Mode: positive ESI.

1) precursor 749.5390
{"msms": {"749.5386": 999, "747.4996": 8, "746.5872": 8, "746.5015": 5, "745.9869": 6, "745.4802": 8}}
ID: Ion formula probably C38H78NaO12+. This ion alone may not settle the call. tR 7.6 min.

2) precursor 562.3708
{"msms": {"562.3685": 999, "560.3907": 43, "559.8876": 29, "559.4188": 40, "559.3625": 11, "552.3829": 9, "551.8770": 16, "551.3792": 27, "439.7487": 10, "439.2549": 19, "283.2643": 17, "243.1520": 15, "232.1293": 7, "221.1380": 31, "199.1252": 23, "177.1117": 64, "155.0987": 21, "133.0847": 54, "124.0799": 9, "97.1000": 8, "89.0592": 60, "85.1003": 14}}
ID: By mass alone: 89.0592 C4H9O2+, 85.1003 C6H13+. tR 7.5 min.

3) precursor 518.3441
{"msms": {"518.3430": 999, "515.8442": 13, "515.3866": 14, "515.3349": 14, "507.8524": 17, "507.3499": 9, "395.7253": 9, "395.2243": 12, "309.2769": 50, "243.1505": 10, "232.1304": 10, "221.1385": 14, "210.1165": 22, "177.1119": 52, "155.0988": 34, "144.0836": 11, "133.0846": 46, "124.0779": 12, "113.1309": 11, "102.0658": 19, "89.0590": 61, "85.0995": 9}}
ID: By mass alone: 102.0658 C3H8N3O+, 89.0590 C4H9O2+. tR 7.5 min.

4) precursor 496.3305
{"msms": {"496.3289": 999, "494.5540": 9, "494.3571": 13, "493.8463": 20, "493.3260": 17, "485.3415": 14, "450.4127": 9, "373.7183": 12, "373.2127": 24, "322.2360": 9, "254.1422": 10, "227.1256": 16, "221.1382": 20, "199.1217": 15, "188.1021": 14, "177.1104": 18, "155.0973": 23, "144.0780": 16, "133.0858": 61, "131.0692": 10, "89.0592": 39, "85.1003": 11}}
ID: By mass alone: 133.0858 C6H13O3+, 89.0592 C4H9O2+, 85.1003 C6H13+. tR 7.6 min.

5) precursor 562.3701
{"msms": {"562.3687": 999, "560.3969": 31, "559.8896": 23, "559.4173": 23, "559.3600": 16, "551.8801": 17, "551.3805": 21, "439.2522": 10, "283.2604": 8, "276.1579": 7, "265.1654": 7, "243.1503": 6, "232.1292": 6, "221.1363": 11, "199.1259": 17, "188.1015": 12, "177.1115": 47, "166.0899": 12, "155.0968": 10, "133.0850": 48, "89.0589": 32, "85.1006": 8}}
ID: By mass alone: 89.0589 C4H9O2+, 85.1006 C6H13+. tR 7.5 min.

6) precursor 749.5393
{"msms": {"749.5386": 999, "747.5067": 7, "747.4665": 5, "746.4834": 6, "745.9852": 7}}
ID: Ion formula probably C38H78NaO12+. This ion alone may not settle the call. tR 7.6 min.

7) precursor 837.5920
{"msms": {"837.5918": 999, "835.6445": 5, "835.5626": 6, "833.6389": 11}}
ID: Ion formula probably C42H86NaO14+. This ion alone may not settle the call. tR 7.6 min.

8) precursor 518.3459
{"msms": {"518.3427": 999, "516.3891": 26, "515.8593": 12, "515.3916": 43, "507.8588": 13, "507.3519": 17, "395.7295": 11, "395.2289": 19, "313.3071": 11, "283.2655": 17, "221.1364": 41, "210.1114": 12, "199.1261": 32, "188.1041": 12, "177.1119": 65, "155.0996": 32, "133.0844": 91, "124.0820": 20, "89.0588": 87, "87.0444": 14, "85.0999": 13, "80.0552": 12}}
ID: By mass alone: 87.0444 C4H7O2+. tR 7.5 min.

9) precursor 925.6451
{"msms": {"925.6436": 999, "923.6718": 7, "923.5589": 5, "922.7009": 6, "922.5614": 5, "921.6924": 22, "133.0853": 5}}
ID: Ion formula probably C46H94NaO16+. This ion alone may not settle the call. tR 7.6 min.

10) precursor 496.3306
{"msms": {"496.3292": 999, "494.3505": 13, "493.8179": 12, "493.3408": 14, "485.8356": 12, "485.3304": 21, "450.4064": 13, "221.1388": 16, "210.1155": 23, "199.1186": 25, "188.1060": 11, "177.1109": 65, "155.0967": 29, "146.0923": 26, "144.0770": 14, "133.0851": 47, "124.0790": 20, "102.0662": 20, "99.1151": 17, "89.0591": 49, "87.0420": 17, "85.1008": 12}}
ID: By mass alone: 146.0923 C5H12N3O2+, 89.0591 C4H9O2+, 85.1008 C6H13+. tR 7.5 min.

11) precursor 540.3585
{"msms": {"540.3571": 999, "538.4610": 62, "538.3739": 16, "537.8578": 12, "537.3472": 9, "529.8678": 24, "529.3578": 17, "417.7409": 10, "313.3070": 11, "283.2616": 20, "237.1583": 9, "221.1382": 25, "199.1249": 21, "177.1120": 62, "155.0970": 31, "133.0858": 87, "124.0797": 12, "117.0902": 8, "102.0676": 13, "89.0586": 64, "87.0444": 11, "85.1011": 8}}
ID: Ion formula probably C28H52NaO8+. What was isolated is the M+1 isotope of that ion. (p = 0.63). tR 7.5 min.

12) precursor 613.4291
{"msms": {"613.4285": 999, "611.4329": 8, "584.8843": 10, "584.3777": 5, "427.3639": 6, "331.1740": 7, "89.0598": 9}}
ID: Composition C32H62NaO9+; not identified further. A better scan would help confirm this. tR 7.5 min.

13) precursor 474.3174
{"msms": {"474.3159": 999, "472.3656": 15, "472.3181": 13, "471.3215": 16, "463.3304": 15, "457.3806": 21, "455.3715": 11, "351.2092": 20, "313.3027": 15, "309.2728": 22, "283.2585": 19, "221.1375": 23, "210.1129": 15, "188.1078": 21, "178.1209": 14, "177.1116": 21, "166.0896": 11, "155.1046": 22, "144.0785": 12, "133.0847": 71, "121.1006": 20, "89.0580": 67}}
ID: By mass alone: 121.1006 C9H13+. tR 7.6 min.

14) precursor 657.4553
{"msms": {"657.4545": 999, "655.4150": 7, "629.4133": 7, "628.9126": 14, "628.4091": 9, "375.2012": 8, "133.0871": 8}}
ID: Ion formula probably C34H66NaO10+. A better scan would help confirm this. tR 7.5 min.

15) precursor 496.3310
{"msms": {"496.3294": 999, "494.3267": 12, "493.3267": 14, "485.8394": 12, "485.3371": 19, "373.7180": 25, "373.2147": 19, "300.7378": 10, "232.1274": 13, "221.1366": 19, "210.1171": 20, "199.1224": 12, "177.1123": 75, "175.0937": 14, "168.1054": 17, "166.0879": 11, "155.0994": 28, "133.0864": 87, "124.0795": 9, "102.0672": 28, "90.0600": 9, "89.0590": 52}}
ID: By mass alone: 133.0864 C6H13O3+, 89.0590 C4H9O2+. tR 7.5 min.

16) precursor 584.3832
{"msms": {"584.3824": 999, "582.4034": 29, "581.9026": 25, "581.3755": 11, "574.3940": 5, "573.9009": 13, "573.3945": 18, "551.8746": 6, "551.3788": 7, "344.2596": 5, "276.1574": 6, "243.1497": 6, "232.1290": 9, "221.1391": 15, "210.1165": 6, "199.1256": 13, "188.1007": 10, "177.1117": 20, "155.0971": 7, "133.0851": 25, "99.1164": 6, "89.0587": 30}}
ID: By mass alone: 99.1164 C7H15+. tR 7.5 min.

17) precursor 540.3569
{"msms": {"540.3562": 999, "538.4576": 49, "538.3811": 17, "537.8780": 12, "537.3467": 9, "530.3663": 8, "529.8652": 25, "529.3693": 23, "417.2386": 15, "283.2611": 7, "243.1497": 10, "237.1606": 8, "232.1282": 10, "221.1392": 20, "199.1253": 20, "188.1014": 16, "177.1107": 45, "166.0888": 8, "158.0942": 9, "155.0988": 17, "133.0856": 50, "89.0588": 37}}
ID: By mass alone: 133.0856 C6H13O3+, 89.0588 C4H9O2+. tR 7.5 min.

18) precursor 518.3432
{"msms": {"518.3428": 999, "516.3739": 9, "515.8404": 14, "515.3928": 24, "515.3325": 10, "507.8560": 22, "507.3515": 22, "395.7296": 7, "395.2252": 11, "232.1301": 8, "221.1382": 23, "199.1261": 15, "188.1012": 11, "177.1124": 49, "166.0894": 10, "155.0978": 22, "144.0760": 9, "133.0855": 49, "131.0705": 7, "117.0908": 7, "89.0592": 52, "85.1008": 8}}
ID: By mass alone: 144.0760 C5H10N3O2+, 133.0855 C6H13O3+, 131.0705 C6H11O3+, 117.0908 C6H13O2+, 89.0592 C4H9O2+, 85.1008 C6H13+. tR 7.5 min.

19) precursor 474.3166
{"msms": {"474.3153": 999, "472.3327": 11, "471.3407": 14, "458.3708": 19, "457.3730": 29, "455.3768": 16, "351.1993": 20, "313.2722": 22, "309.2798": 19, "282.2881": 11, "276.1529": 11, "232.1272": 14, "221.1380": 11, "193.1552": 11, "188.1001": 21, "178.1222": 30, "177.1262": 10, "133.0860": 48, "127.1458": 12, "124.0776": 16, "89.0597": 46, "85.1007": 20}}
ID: By mass alone: 133.0860 C6H13O3+, 89.0597 C4H9O2+, 85.1007 C6H13+. tR 7.6 min.

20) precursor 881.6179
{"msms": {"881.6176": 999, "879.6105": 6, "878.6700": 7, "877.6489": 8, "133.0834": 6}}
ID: Ion formula probably C44H90NaO15+. This ion alone may not settle the call. tR 7.6 min.

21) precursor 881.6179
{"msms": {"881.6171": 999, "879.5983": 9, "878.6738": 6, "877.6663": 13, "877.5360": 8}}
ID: Ion formula probably C44H90NaO15+. This ion alone may not settle the call. tR 7.5 min.

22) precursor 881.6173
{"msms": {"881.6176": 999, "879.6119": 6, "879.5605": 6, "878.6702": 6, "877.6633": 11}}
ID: Ion formula probably C44H90NaO15+. This ion alone may not settle the call. tR 7.6 min.
